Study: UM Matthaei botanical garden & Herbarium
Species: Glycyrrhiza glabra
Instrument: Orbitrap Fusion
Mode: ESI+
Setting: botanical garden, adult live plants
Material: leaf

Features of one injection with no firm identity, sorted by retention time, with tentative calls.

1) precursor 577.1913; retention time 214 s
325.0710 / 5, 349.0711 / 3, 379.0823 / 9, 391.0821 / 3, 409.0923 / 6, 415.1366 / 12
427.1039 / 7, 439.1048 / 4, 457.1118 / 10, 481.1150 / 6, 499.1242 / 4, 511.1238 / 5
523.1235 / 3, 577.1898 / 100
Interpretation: Ion formula probably C26H34NaO13+. This scan alone may not settle the call.

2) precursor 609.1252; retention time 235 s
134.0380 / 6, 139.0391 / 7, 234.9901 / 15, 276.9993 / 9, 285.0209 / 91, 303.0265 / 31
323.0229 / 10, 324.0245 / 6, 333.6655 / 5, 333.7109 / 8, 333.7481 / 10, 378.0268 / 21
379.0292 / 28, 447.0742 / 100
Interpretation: Ion formula probably C30H25O14+. This scan alone may not settle the call.

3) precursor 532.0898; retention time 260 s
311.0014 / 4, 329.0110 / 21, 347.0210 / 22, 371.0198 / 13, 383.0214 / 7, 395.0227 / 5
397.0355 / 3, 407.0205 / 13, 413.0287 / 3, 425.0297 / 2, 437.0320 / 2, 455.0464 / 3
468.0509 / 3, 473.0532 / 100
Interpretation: Neutral losses: C8H13NO5 to 329.0110. Candidate ion formulas, none certain: C24H22NO11S+ (86% of fragment height). Assuming C24H22NO11S+: main product ions: 473.0532 C22H17O10S+, 407.0205 C21H11O7S+, 395.0227 C20H11O7S+, 383.0214 C19H11O7S+, 347.0210 C16H11O7S+, 329.0110 C16H9O6S+.
